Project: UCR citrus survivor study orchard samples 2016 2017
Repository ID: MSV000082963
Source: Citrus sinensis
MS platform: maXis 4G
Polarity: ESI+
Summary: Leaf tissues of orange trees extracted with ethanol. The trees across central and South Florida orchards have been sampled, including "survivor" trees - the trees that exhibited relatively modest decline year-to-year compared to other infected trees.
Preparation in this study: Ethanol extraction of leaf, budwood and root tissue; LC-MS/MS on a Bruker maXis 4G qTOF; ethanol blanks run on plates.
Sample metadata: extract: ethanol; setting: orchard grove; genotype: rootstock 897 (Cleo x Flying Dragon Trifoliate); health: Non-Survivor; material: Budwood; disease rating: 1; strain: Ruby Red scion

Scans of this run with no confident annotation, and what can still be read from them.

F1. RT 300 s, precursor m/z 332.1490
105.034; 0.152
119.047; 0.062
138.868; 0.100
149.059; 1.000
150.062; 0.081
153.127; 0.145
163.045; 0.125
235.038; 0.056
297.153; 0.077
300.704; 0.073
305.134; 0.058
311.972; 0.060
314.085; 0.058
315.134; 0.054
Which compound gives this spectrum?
Tentative composition C18H22NO5+.

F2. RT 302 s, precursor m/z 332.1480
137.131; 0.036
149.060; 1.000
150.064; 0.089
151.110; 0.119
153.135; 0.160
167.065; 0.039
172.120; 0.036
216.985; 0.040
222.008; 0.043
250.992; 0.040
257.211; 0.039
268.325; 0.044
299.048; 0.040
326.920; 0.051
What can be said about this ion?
[M+NH4]+ of C18H18O5, probably Diethylene glycol dibenzoate, O=C(OCCOCCOC(=O)c1ccccc1)c1ccccc1. This scan alone may not settle the call.
Candidates for C18H18O5 [M+NH4]+, with the chance of each: Diethylene glycol dibenzoate, O=C(OCCOCCOC(=O)c1ccccc1)c1ccccc1 (77%) | something else (23%)

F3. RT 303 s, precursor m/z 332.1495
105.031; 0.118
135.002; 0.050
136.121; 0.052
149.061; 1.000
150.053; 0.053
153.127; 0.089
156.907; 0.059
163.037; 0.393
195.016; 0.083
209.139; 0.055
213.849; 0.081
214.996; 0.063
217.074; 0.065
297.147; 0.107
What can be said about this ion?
The ion is C18H22NO5+. This scan alone may not settle the call.

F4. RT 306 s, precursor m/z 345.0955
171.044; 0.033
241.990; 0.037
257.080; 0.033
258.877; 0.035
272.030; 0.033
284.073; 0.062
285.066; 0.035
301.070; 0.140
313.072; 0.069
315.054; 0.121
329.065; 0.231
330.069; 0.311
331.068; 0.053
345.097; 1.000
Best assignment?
The ion is C18H17O7+. This scan alone may not settle the call.

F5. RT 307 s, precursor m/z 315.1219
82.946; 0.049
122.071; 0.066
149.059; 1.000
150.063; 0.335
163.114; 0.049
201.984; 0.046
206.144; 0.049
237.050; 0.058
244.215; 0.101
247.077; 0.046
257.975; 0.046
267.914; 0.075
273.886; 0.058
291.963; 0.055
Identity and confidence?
Ion C18H19O5+, likely [M+H]+ of C18H18O5; structure open. This scan alone may not settle the call.
Candidates for C18H18O5 [M+H]+, with the chance of each: Diethylene glycol dibenzoate, O=C(OCCOCCOC(=O)c1ccccc1)c1ccccc1 (30%) | something else (70%)

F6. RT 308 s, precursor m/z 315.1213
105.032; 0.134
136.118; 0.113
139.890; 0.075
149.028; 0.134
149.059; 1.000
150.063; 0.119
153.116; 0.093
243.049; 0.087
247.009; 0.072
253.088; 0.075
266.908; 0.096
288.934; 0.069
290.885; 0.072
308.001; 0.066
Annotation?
[M+H]+ of C18H18O5; a weak lead is Diethylene glycol dibenzoate, O=C(OCCOCCOC(=O)c1ccccc1)c1ccccc1 or something close to it. This scan alone may not settle the call.
Candidates for C18H18O5 [M+H]+, with the chance of each: Diethylene glycol dibenzoate, O=C(OCCOCCOC(=O)c1ccccc1)c1ccccc1 (31%) | something else (69%)

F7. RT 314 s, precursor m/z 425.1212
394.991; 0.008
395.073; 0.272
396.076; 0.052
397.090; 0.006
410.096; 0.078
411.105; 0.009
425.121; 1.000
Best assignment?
[M+Na]+ of C21H22O8, probably Nobiletin, COc1ccc(-c2cc(=O)c3c(OC)c(OC)c(OC)c(OC)c3o2)cc1OC. Class: Flavonoids.
Candidates for C21H22O8 [M+Na]+, with the chance of each: Nobiletin, COc1ccc(-c2cc(=O)c3c(OC)c(OC)c(OC)c(OC)c3o2)cc1OC (72%) | something else (28%)

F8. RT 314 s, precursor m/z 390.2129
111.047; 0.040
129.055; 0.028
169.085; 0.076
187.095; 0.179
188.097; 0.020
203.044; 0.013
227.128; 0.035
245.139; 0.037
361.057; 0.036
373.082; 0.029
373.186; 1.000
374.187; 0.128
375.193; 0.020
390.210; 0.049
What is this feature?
Precursor loses NH3 to 373.186. Ion C18H32NO8+, likely [M+NH4]+ of C18H28O8; structure open. This scan alone may not settle the call.

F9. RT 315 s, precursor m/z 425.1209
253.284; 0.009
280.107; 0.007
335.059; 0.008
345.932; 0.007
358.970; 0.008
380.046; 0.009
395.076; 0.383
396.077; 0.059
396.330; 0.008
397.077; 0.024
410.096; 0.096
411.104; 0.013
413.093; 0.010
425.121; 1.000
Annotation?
The ion is C21H22NaO8+. This scan alone may not settle the call.

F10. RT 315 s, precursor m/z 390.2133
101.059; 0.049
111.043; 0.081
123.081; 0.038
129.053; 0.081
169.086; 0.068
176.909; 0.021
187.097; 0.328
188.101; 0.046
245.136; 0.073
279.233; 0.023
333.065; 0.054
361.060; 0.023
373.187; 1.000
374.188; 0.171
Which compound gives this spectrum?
Precursor loses NH3 to 373.187. Low-mass fragments fit 169.086 C9H13O3+.

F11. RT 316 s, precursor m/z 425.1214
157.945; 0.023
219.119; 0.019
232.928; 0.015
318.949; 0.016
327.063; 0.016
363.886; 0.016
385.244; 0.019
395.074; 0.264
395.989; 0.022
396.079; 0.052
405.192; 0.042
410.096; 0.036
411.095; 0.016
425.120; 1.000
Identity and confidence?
Tentative composition C21H22NaO8+.

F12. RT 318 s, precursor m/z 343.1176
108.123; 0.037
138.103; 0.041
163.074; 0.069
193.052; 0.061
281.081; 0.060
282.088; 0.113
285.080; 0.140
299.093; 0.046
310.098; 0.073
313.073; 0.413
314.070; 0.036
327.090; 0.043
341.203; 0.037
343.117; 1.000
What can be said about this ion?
Main product ions: 281.081 C17H13O4+, 163.074 C10H11O2+. The ion is C19H19O6+.

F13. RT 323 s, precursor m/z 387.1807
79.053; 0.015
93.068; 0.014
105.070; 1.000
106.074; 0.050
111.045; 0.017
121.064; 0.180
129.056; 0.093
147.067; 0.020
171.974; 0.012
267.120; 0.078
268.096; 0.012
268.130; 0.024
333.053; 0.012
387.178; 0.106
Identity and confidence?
Tentatively Cc1ccc(C2OC3COC(c4ccc(C)cc4)OC3C(C(O)CO)O2)cc1 (C22H26O6, [M+H]+). This scan alone may not settle the call.
Candidates for C22H26O6 [M+H]+, with the chance of each: Cc1ccc(C2OC3COC(c4ccc(C)cc4)OC3C(C(O)CO)O2)cc1 (52%) | Cc1ccccc1C1OC2COC(c3ccccc3C)OC2C(C(O)CO)O1 (3%) | something else (45%)

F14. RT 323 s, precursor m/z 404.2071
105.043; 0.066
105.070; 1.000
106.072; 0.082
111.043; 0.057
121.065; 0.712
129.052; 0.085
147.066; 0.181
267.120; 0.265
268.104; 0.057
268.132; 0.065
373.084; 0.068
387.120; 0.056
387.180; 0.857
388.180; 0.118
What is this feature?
Precursor loses NH3 to 387.180. Tentative composition C22H30NO6+. This scan alone may not settle the call.
Candidates for C22H26O6 [M+NH4]+, with the chance of each: Cc1ccc(C2OC3COC(c4ccc(C)cc4)OC3C(C(O)CO)O2)cc1 (32%) | Cc1cccc(C2OC3COC(c4cccc(C)c4)OC3C(C(O)CO)O2)c1 (3%) | something else (65%)

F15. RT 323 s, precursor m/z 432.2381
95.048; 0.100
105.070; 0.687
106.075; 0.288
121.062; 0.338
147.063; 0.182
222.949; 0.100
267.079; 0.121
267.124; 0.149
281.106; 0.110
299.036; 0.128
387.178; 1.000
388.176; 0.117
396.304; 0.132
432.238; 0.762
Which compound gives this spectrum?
Low-mass fragments fit 105.070 C8H9+.

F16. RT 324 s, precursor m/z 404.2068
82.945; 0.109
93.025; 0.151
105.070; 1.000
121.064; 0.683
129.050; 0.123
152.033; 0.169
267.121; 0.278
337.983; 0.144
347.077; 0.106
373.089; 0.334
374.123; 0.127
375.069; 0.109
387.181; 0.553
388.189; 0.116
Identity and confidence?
Precursor loses NH3 to 387.181. Fragments: 152.033 C7H6NO3+, 121.064 C8H9O+, 105.070 C8H9+. Tentative composition C22H30NO6+.

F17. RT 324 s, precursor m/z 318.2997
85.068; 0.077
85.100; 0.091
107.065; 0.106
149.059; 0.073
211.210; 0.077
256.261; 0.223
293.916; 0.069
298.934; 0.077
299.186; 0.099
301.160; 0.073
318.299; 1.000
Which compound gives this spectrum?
Tentative composition C18H40NO3+.

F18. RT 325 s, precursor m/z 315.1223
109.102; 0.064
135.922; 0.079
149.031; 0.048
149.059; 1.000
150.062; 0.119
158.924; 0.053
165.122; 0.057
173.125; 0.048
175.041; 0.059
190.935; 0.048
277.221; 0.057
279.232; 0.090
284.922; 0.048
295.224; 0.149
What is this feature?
Ion C18H19O5+, likely [M+H]+ of C18H18O5; structure open.
Candidates for C18H18O5 [M+H]+, with the chance of each: Diethylene glycol dibenzoate, O=C(OCCOCCOC(=O)c1ccccc1)c1ccccc1 (43%) | something else (57%)

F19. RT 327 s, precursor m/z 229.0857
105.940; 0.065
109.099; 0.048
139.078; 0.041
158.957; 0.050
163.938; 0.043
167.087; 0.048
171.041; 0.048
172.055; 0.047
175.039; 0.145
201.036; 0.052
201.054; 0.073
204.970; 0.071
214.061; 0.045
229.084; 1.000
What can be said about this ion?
Precursor loses C2H4 to 201.054. The ion is C14H13O3+.

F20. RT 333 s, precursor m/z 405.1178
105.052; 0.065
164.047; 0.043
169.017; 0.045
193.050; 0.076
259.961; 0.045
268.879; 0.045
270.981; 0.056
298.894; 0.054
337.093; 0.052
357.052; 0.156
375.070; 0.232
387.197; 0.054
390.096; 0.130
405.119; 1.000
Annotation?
Ion C20H21O9+, likely [M+H]+ of C20H20O9; structure open.

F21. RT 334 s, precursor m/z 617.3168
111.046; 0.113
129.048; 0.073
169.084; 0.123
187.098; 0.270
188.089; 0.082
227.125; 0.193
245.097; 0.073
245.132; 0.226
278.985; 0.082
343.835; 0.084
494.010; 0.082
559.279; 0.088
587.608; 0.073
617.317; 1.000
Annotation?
No confident match or formula.

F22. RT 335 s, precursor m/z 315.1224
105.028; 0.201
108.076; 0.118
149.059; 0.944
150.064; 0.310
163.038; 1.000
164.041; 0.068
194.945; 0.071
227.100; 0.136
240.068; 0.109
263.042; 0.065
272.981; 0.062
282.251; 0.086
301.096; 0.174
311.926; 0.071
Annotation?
Main product ions: 163.038 C9H7O3+, 149.059 C9H9O2+. Ion C18H19O5+, likely [M+H]+ of C18H18O5; structure open.
Candidates for C18H18O5 [M+H]+, with the chance of each: Diethylene glycol dibenzoate, O=C(OCCOCCOC(=O)c1ccccc1)c1ccccc1 (22%) | something else (78%)

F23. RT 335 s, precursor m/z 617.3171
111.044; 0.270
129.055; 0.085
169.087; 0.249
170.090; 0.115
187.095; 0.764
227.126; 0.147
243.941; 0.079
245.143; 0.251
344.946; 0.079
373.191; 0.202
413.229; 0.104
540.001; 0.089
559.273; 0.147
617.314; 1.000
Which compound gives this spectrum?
Low-mass fragments fit 129.055 C6H9O3+, 111.044 C6H7O2+.

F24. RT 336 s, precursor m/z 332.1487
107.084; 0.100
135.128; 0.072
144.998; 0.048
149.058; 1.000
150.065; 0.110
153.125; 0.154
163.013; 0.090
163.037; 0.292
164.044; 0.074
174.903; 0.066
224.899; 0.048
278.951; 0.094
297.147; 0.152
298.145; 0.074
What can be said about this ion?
Tentative composition C18H22NO5+. Much of the strong signal is not assigned to this ion.

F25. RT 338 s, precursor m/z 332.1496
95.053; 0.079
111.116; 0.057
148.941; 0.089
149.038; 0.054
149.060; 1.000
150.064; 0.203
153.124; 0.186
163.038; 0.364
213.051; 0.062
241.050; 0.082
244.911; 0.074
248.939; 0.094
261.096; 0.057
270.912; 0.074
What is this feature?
The ion is C18H22NO5+. This scan alone may not settle the call.

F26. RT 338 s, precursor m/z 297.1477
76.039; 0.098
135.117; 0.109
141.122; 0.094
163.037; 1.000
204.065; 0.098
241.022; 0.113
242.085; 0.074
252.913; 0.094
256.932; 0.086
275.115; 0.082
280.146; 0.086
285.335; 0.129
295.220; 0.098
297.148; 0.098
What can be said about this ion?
The ion is C19H21O3+. This scan alone may not settle the call. Much of the strong signal is not assigned to this ion.

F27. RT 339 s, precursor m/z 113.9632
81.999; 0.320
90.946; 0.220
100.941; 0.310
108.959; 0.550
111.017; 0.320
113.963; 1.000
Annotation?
Reads as inorganic or metal-containing ion.

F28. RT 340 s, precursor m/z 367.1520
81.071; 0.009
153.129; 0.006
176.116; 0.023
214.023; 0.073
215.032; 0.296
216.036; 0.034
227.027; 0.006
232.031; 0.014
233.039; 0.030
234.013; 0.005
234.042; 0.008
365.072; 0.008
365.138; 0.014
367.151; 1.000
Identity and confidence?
Ion C20H24NaO5+, likely [M+Na]+ of C20H24O5; structure open. This scan alone may not settle the call.

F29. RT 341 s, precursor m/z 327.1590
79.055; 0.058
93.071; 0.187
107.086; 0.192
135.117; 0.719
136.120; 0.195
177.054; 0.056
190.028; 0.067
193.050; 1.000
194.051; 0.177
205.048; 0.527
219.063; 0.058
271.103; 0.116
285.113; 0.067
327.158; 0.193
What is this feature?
The ion is C20H23O4+. This scan alone may not settle the call.
Candidates for C20H22O4 [M+H]+, with the chance of each: COc1cc(C=Cc2cc(O)cc(O)c2CC=C(C)C)ccc1O (8%) | COc1cc(C=Cc2cc(O)c(CC=C(C)C)c(O)c2)ccc1O (6%) | something else (86%)
